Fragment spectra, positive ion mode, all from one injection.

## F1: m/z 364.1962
153.0490|100%, 133.0858|88% (C6H13O3+), 257.1381|66% (C13H21O5+), 89.0597|64% (C4H9O2+), 109.0228|57%, 285.1328|54% (C14H21O6+ (C2H9NO2 lost)), 167.1066|52% (C10H15O2+), 329.1591|31% (C16H25O7+ (H2O + NH3 lost))
195.1014|19% (C11H15O3+), 239.1276|12% (C13H19O4+)
-> Tentative composition C16H30NO8+. A better scan would help confirm this. It comes off at 2.5 min.

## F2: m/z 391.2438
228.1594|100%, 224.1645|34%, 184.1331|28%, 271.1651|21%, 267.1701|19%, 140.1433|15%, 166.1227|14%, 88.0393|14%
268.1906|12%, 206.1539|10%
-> Candidate ion formulas, none certain: C18H35N2O7+, score 0.46. Fragments with one fitting formula: 166.1227 C10H16NO+, 140.1433 C9H18N+, 88.0393 C3H6NO2+. It comes off at 2.6 min.

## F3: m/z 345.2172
164.1070|100% (C10H14NO+), 146.0964|46% (C10H12N+), 121.0886|15% (C8H11N+•), 131.0729|8%
-> Tentative composition C20H29N2O3+. It comes off at 2.4 min.

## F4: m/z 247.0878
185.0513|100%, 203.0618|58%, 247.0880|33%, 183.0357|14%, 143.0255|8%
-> Candidate ion formulas, none certain: C14H16O2P+, score 0.83. It comes off at 2.7 min.

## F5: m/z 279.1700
86.0965|100% (C5H12N+), 120.0808|83% (C8H10N+), 166.0862|14% (C9H12NO2+), 279.1689|11% (C15H23N2O3+ precursor), 149.0233|10% (C8H5O3+), 131.0703|5% (C6H11O3+), 123.1167|5% (C9H15+), 171.1254|4%
-> [M+H]+ of C15H22N2O3; a weak lead is H-Leu-Phe-OH, CC(C)CC(N)C(=O)NC(Cc1ccccc1)C(=O)O or something close to it. Class: Carboxylic acids and derivatives. It comes off at 2.1 min.
Ranked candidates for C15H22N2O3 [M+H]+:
  H-Leu-Phe-OH, CC(C)CC(N)C(=O)NC(Cc1ccccc1)C(=O)O 0.51
  H-Ile-Phe, CCC(C)C(N)C(=O)NC(Cc1ccccc1)C(=O)O 0.06
  none of these 0.43

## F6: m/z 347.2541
347.2540|100% (C17H35N2O5+ precursor), 259.2013|29% (C13H27N2O3+ (C4H8O2 lost)), 154.1590|25% (C10H20N+), 197.1647|24% (C11H21N2O+), 140.1433|8% (C9H18N+), 285.2166|6% (C15H29N2O3+ (C2H6O2 lost)), 118.0861|5% (C5H12NO2+), 131.0702|5% (C6H11O3+)
131.0814|4% (C5H11N2O2+), 118.0498|4% (C4H8NO3+)
-> C17H35N2O5+; most likely C17H34N2O5 as [M+H]+. No structure assigned. A better scan would help confirm this. It comes off at 2.2 min.

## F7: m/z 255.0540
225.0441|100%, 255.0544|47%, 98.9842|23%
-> Likely siloxane background ion. It comes off at 2.6 min.

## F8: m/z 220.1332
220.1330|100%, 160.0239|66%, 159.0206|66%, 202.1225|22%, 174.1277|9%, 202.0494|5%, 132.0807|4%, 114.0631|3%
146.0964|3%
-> The ion is C13H18NO2+. A better scan would help confirm this. It comes off at 2.4 min.

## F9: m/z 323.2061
131.0702|100% (C6H11O3+), 113.0596|58% (C6H9O2+), 189.1120|13% (C9H17O4+), 288.1518|11%, 117.0909|11% (C6H13O2+), 200.0997|9%, 151.0965|8% (C6H15O4+), 89.0597|7% (C4H9O2+)
152.0998|6%
-> Tentative composition C15H31O7+. The call may need more than this one scan. It comes off at 2.6 min.

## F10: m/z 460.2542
246.1332|100% (C11H20NO5+), 460.2539|40% (C22H38NO9+ precursor), 216.1230|30% (C10H18NO4+), 123.1166|29% (C9H15+), 189.0755|21% (C8H13O5+), 102.0912|10% (C5H12NO+), 81.0699|10% (C6H9+), 84.0808|9% (C5H10N+)
99.0439|8% (C5H7O2+), 101.0232|8% (C4H5O3+)
-> C22H38NO9+; most likely C22H37NO9 as [M+H]+. No structure assigned. It comes off at 2.1 min.
Ranked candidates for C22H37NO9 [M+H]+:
  COC(=O)CCC(=O)OC1CC(C)(C)N(CCOC(=O)CCC(=O)OCCO)C(C)(C)C1 (in silico) 0.20
  none of these 0.80

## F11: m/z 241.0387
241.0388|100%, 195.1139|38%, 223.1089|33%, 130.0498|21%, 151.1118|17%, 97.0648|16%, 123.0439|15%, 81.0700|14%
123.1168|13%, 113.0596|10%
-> Fragments with one fitting formula: 123.0439 C7H7O2+, 113.0596 C6H9O2+, 97.0648 C6H9O+, 81.0700 C6H9+. It comes off at 2.5 min.

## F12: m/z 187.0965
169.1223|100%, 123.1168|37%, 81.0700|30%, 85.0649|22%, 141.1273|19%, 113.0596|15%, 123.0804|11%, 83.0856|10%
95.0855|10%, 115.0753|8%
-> The ion is C9H15O4+. It comes off at 2.1 min.

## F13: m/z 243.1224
243.1226|100% (C12H19O5+ precursor), 113.0596|21% (C6H9O2+), 137.0596|17% (C8H9O2+), 109.0648|16% (C7H9O+), 127.0753|11% (C7H11O2+), 181.0858|10% (C10H13O3+ (C2H6O2 lost)), 153.0910|9% (C9H13O2+ (C3H6O3 lost)), 199.0964|8% (C10H15O4+ (C2H4O lost))
81.0700|7% (C6H9+), 114.0675|6%
-> Tentative composition C12H19O5+. It comes off at 2.3 min.

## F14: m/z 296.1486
296.1487|100% (C15H22NO5+ precursor), 131.0940|71%, 130.0862|14% (C6H12NO2+), 102.0913|3% (C5H12NO+)
-> Tentative composition C15H22NO5+. A better scan would help confirm this. It comes off at 2.3 min.

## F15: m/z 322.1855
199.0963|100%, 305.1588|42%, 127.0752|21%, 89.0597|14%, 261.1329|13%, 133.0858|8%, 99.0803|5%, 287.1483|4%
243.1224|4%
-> C14H28NO7+; most likely C14H24O7 as [M+NH4]+. No structure assigned. Much of the strong signal is not assigned to this ion. It comes off at 2.5 min.

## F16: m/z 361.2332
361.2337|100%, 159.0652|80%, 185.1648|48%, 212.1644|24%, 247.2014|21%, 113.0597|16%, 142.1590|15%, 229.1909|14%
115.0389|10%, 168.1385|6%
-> Candidate ion formulas, none certain: C17H33N2O6+, score 0.52. The first would be C17H32N2O6 as [M+H]+. Under C17H33N2O6+: peaks explained: 247.2014 C12H27N2O3+, 229.1909 C12H25N2O2+, 212.1644 C12H22NO2+, 185.1648 C10H21N2O+, 168.1385 C10H18NO+, 159.0652 C7H11O4+, 142.1590 C9H20N+, 115.0389 C5H7O3+, 113.0597 C6H9O2+. Losses from the precursor: C5H8O4 to 229.1909. It comes off at 2.4 min.

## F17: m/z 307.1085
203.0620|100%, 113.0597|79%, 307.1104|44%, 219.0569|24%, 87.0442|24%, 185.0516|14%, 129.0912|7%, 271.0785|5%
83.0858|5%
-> Fragments with one fitting formula: 129.0912 C7H13O2+, 113.0597 C6H9O2+, 87.0442 C4H7O2+. It comes off at 2.5 min.

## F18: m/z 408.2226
373.1858|100% (C18H29O8+ (H2O + NH3 lost)), 329.1591|99% (C16H25O7+ (C2H9NO2 lost)), 267.1224|88%, 149.0961|87% (C10H13O+), 239.1277|73%, 177.0909|59% (C11H13O2+), 195.1015|57% (C11H15O3+), 221.1172|35% (C13H17O3+)
121.1011|26% (C9H13+), 111.0440|24% (C6H7O2+)
-> [M+NH4]+ of C18H30O9; a weak lead is C=C(CC(C)(CC(C)(C)C(=O)OCCO)C(=O)OCCO)C(=O)OCCO or something close to it. It comes off at 2.5 min.

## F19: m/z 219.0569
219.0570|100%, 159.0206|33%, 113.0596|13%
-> Tentative composition C12H12O2P+. It comes off at 2.7 min.

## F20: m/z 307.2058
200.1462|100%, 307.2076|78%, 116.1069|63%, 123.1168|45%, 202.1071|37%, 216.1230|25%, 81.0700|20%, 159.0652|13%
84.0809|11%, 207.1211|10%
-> Fragments with one fitting formula: 123.1168 C9H15+, 116.1069 C6H14NO+, 84.0809 C5H10N+, 81.0700 C6H9+. It comes off at 2.2 min.

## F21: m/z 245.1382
245.1381|100% (C12H21O5+ precursor), 113.0595|70% (C6H9O2+), 111.0804|35% (C7H11O+), 183.1014|15% (C10H15O3+ (C2H6O2 lost)), 139.0752|14% (C8H11O2+), 129.0908|7% (C7H13O2+), 155.1065|6% (C9H15O2+ (C3H6O3 lost)), 83.0856|5% (C6H11+)
86.0964|3%, 201.1118|3% (C10H17O4+ (C2H4O lost))
-> The ion is C12H21O5+. A better scan would help confirm this. It comes off at 2.3 min.

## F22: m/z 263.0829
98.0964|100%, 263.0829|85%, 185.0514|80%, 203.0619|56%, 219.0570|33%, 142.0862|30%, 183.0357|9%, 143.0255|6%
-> Losses from the precursor: C2H4O2 to 203.0619. Fragments with one fitting formula: 98.0964 C6H12N+. It comes off at 2.4 min.

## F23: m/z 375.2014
113.0596|100% (C6H9O2+), 277.0296|39%, 315.2638|38%, 375.2004|34% (C19H27N4O4+ precursor), 331.1360|22%, 87.0441|17% (C4H7O2+), 173.0795|15%, 305.0241|10%
295.0397|9%, 313.2470|7%
-> C19H27N4O4+; most likely C19H26N4O4 as [M+H]+. No structure assigned. A better scan would help confirm this. It comes off at 2.5 min.

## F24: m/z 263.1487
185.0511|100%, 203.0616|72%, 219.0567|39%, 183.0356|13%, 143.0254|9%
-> The ion is C12H23O6+. A better scan would help confirm this. Much of the strong signal is not assigned to this ion. It comes off at 2.4 min.

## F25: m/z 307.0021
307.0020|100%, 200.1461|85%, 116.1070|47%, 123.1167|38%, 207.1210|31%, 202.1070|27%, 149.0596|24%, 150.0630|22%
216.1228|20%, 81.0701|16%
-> The ion is C10H9ClN4NaO2S+. Another ion of the same compound would help confirm this. It comes off at 2.3 min.

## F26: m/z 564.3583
89.0597|100% (C4H9O2+), 133.0859|73% (C6H13O3+), 120.0808|58%, 110.0713|28%, 177.1123|20% (C8H17O4+), 86.0965|16%, 136.0757|14%, 181.0971|12%
87.0441|11% (C4H7O2+), 294.1808|8%
-> Tentative composition C24H54NO13+. Another ion of the same compound would help confirm this. It comes off at 2.3 min.

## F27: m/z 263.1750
98.0965|100% (C6H12N+), 263.1752|68% (C15H23N2O2+ precursor), 113.0597|33% (C6H9O2+), 142.0863|29% (C7H12NO2+), 185.0514|5%
-> Tentative composition C15H23N2O2+. It comes off at 2.4 min.

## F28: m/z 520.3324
89.0597|100% (C4H9O2+ (piece *CCOCCO)), 133.0858|71% (C6H13O3+ (piece *CCOCCOCCO)), 156.0113|48%, 285.0202|34%, 177.1121|20% (C8H17O4+ (piece *CCOCCOCCOCCO)), 218.1176|19% (C13H16NO2+), 503.3060|11% (C22H47O12+ (NH3 lost)), 108.0443|10%
87.0441|8% (C4H7O2+), 236.1281|6% (C13H18NO3+)
-> Likely undecaethylene glycol, OCCOCCOCCOCCOCCOCCOCCOCCOCCOCCOCCO (C22H46O12, [M+NH4]+). Class: Organooxygen compounds. It comes off at 2.2 min.
Ranked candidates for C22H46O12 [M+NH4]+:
  undecaethylene glycol, OCCOCCOCCOCCOCCOCCOCCOCCOCCOCCOCCO 0.90
  none of these 0.10

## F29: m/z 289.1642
143.0702|100% (C7H11O3+), 189.0756|80% (C8H13O5+), 83.0856|63% (C6H11+), 227.1754|61%, 289.1633|31% (C14H25O6+ precursor), 97.0648|27% (C6H9O+), 89.0597|21% (C4H9O2+), 185.1647|19%
109.1011|17% (C8H13+), 133.0858|17% (C6H13O3+)
-> Tentative composition C14H25O6+. It comes off at 2.6 min.
Ranked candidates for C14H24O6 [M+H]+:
  O=C(OCC1CCC(O)C(O)C1)C1CCC(O)C(O)C1 0.13
  CCC(C)(C)C(O)OC(C)(C)C(=O)OC1CCOC1=O 0.04
  none of these 0.83

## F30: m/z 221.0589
221.0588|100% (C10H10ClN4+ precursor), 186.0898|40% (C10H10N4+•), 113.0596|22%, 115.0641|15%, 185.0821|14% (C10H9N4+ (HCl lost)), 114.0630|10%, 108.0681|4%
-> Tentative composition C10H10ClN4+. It comes off at 2.3 min.
Ranked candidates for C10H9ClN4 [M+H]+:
  4-N-(6-chloropyridazin-3-yl)benzene-1,4-diamine, Nc1ccc(Nc2ccc(Cl)nn2)cc1 0.12
  Nc1ccc(Nc2nccc(Cl)n2)cc1 (in silico) 0.03
  none of these 0.85

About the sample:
Organism: Homo sapiens
MS platform: Q Exactive
Study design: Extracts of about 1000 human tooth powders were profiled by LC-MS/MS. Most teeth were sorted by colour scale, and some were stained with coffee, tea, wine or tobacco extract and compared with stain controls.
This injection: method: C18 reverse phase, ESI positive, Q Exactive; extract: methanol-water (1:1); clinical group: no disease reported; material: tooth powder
Title: phase2 1000 teeth
Tags: Teeth, Stains
